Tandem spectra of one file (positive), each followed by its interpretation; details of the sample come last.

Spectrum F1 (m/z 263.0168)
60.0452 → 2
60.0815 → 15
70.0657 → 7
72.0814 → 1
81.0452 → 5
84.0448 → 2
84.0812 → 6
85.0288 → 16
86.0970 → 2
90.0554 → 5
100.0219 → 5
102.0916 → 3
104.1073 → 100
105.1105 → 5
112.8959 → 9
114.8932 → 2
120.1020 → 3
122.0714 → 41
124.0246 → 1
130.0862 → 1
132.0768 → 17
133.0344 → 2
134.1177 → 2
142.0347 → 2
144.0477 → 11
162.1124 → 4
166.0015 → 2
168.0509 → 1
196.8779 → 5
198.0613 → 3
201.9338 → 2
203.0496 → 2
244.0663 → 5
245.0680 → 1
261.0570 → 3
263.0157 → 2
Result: By mass alone: 85.0288 C4H5O2+, 81.0452 C4H5N2+, 60.0815 C3H10N+. Possible markers: 85.0288 (the acylcarnitine marker). Elutes at 0.3 min.

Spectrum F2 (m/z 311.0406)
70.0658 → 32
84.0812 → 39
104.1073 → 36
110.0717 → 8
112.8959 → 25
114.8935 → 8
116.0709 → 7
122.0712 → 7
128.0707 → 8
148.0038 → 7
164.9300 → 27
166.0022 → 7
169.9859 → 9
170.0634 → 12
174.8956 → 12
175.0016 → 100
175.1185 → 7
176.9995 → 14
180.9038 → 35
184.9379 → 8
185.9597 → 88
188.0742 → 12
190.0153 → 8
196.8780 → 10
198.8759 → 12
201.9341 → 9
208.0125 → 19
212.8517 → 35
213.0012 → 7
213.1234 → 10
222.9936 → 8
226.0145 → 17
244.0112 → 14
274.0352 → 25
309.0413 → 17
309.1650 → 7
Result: By mass alone: 104.1073 C5H14NO+, 84.0812 C5H10N+, 70.0658 C4H8N+. Possible markers: 104.1073 (choline), 84.0812 (lysine or pipecolate immonium), 70.0658 (proline immonium). Elutes at 0.3 min.

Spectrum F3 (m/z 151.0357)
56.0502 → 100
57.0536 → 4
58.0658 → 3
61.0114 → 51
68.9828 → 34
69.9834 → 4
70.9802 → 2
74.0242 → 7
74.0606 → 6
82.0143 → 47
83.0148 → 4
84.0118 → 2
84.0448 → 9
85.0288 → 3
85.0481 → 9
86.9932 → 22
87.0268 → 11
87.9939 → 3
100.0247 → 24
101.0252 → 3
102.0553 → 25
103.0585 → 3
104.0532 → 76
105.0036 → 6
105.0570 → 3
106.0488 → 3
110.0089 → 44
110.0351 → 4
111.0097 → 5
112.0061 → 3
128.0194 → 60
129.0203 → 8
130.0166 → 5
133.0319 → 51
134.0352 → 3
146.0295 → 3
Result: By mass alone: 84.0448 C4H6NO+, 74.0242 C2H4NO2+. Elutes at 0.3 min.

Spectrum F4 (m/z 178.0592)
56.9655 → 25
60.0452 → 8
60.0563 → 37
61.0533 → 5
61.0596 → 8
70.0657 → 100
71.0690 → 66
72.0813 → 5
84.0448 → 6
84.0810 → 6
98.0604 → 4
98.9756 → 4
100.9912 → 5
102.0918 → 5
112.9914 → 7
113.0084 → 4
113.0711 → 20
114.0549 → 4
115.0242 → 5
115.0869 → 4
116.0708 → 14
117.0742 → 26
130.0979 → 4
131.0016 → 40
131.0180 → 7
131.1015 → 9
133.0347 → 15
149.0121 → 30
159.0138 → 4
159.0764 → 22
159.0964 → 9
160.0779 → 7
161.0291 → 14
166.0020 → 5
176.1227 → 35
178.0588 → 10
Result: Ion formula C6H9N3NaO2+; adduct and structure open. Another ion of the same compound would help confirm this. Some main peaks are unassigned, so the spectrum may be mixed. Elutes at 0.3 min.

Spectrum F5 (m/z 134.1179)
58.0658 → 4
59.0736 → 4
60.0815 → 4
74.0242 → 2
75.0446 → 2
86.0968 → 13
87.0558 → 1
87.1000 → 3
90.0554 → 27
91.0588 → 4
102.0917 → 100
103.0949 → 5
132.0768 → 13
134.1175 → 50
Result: Likely formula C6H16NO2 ([M]+, ion C6H16NO2+). This scan alone may not settle the call. Elutes at 0.3 min.
Assigned peaks: 60.0815 C3H10N+ loss of C3H6O2; 86.0968 C5H12N+ loss of CH4O2; 90.0554 C3H8NO2+ loss of C3H8; 102.0917 C5H12NO+ loss of CH4O; 134.1175 precursor
Ranked candidates for C6H16NO2 [M]+: COC(O)C[N+](C)(C)C (in silico) 0.16; none of these 0.84

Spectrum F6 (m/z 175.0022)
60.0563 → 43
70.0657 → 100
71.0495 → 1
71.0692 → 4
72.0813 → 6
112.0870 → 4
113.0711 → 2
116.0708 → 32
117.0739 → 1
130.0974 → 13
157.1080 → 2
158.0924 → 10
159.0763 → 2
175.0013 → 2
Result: Not annotated. Elutes at 0.3 min.

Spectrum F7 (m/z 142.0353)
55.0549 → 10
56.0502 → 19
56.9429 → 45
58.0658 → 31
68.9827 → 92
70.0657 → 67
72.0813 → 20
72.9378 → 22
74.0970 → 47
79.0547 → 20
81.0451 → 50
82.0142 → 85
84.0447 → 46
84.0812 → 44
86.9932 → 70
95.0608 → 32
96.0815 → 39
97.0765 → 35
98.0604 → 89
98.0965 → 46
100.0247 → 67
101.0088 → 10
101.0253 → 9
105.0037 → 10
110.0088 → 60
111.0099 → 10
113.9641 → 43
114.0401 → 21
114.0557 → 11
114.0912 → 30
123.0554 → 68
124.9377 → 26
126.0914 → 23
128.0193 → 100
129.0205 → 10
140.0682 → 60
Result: Precursor loses CO to 114.0401, CH4O to 110.0088, C2H2O to 100.0247, C2H4O2 to 82.0142. Elutes at 0.3 min.

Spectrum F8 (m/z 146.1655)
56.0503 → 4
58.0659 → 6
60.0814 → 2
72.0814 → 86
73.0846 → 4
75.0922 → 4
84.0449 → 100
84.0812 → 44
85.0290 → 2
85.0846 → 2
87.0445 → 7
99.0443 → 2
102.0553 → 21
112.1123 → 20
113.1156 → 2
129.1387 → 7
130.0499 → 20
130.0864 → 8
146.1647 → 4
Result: Ion formula C7H20N3+; adduct and structure open. Some main peaks are unassigned, so the spectrum may be mixed. Elutes at 0.3 min.

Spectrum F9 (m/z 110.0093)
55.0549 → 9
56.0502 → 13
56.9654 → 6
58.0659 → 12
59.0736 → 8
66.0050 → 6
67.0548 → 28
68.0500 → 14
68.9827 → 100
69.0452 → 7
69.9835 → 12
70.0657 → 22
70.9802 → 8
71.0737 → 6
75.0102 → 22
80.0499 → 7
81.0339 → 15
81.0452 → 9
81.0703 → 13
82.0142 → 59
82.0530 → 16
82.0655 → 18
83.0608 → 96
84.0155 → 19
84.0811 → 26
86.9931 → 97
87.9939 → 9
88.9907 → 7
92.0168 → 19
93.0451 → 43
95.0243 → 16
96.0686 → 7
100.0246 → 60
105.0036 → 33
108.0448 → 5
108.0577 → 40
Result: Probably not a sample metabolite as such: magnesium adduct ion, MgC3H4NO2+. Elutes at 0.4 min.

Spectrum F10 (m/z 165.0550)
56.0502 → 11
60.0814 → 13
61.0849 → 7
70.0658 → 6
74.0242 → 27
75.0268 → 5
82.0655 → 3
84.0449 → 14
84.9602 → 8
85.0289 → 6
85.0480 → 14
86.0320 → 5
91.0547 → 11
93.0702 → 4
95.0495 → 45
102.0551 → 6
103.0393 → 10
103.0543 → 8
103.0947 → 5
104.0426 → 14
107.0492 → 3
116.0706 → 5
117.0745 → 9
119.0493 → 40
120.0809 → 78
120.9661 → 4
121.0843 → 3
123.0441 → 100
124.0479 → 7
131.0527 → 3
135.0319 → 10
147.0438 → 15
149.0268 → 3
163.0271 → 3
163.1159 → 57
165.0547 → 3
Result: Precursor loses H2O to 147.0438, C2H2O to 123.0441, CH2O2 to 119.0493, C2H2O3 to 91.0547. By mass alone: 103.0543 C8H7+, 102.0551 C4H8NO2+, 95.0495 C6H7O+, 91.0547 C7H7+, 85.0289 C4H5O2+, 84.0449 C4H6NO+, 60.0814 C3H10N+, 56.0502 C3H6N+. Elutes at 0.4 min.

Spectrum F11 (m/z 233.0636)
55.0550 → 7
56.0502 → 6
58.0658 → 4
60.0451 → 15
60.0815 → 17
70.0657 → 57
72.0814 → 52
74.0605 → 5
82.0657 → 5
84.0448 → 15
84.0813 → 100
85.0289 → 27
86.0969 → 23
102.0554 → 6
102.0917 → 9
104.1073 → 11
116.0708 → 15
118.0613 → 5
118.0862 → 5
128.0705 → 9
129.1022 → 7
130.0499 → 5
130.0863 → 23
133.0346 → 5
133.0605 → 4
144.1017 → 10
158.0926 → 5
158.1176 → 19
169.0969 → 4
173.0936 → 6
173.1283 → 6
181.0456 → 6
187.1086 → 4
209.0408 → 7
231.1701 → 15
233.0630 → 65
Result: By mass alone: 130.0499 C5H8NO3+, 102.0554 C4H8NO2+, 84.0448 C4H6NO+, 74.0605 C3H8NO+, 70.0657 C4H8N+, 60.0451 C2H6NO+, 56.0502 C3H6N+, 55.0550 C4H7+. Possible markers: 70.0657 (proline immonium). Elutes at 0.4 min.

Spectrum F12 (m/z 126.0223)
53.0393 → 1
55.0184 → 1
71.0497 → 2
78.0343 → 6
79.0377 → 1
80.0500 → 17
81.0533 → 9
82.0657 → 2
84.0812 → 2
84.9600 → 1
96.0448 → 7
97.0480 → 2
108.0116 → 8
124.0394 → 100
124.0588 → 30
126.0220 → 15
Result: Ion formula C2H8NO3S+; adduct and structure open. Some main peaks are unassigned, so the spectrum may be mixed. Elutes at 0.4 min.

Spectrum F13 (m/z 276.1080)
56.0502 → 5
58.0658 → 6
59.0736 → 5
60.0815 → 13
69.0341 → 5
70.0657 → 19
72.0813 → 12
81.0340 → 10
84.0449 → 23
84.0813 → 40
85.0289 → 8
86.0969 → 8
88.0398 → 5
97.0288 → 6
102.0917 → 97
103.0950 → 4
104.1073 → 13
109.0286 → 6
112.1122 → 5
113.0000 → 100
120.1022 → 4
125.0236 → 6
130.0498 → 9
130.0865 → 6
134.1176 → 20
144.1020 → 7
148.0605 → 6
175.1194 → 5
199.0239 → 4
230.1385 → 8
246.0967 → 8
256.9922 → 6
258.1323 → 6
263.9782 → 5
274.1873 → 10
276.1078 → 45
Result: Best ion formula, uncertain: C10H15N5NaO3+. Another ion of the same compound would help confirm this. Elutes at 0.4 min.
Assigned peaks: 56.0502 C3H6N+; 58.0658 C3H8N+; 60.0815 C3H10N+; 69.0341 C4H5O+; 70.0657 C4H8N+; 72.0813 C4H10N+; 81.0340 C5H5O+; 84.0449 C4H6NO+; 84.0813 C5H10N+; 85.0289 C4H5O2+; 86.0969 C5H12N+; 88.0398 C3H6NO2+; 97.0288 C5H5O2+; 102.0917 C5H12NO+; 109.0286 C6H5O2+; 112.1122 C7H14N+; 125.0236 C6H5O3+; 130.0498 C5H8NO3+; 130.0865 C6H12NO2+; 144.1020 C7H14NO2+; 246.0967 C9H13N5NaO2+ loss of CH2O; 276.1078 precursor

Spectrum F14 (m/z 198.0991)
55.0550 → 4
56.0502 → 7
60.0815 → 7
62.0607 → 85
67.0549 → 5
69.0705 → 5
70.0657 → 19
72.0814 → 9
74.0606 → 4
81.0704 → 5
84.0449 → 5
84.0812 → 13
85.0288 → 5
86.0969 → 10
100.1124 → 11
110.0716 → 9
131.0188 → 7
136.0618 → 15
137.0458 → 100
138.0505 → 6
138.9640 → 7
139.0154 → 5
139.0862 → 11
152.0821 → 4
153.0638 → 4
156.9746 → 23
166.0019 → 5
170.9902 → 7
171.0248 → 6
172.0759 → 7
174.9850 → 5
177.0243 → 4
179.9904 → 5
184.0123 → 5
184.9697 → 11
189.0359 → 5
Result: By mass alone: 110.0716 C5H8N3+, 86.0969 C5H12N+, 72.0814 C4H10N+, 70.0657 C4H8N+, 69.0705 C5H9+, 62.0607 C2H8NO+, 60.0815 C3H10N+, 56.0502 C3H6N+. Possible markers: 70.0657 (proline immonium). Elutes at 0.4 min.

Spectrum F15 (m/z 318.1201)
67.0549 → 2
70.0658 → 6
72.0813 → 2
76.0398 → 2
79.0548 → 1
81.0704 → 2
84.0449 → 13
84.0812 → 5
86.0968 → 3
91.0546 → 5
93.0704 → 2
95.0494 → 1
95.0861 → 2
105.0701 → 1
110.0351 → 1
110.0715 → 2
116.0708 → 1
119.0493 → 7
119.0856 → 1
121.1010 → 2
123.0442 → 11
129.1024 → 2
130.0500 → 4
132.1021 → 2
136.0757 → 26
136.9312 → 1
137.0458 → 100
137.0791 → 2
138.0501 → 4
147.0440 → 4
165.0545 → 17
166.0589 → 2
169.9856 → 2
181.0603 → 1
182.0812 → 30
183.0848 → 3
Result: Tentative formulas, best first: C14H24NO3S2+ 0.16. By mass alone: 84.0812 C5H10N+, 84.0449 C4H6NO+, 70.0658 C4H8N+. Elutes at 0.4 min.

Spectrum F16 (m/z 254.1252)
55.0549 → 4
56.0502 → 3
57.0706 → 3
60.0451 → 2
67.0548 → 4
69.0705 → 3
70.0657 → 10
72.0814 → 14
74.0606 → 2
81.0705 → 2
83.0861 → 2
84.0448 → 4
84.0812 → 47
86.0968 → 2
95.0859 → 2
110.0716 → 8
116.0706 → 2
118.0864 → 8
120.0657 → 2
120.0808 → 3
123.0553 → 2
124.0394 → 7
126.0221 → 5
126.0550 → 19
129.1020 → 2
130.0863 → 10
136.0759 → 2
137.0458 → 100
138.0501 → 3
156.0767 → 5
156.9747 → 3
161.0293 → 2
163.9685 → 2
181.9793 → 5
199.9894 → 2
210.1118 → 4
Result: [M+NH4]+ of C10H12N4O3; best candidate, uncertain: Didanosine, O=c1nc[nH]c2c1ncn2C1CCC(CO)O1. Elutes at 0.4 min.
Assigned peaks: 55.0549 C4H7+; 67.0548 C5H7+; 70.0657 C4H8N+; 72.0814 C4H10N+; 84.0812 C5H10N+; 110.0716 C5H8N3+; 118.0864 C5H12NO2+; 124.0394 C6H6NO2+; 126.0550 C6H8NO2+; 130.0863 C6H12NO2+; 137.0458 C5H5N4O+; 156.0767 C6H10N3O2+ loss of C4H6N2O
Ranked candidates for C10H12N4O3 [M+NH4]+: Didanosine, O=c1nc[nH]c2c1ncn2C1CCC(CO)O1 0.65; none of these 0.35

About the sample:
Organism or sample type: Mus musculus
Instrument: Q Exactive Plus
Health: uninfected
Intestine segment position: A
Material: large intestine tissue
Treatment: none (uninfected)
Time: 10 days of treatment
Project: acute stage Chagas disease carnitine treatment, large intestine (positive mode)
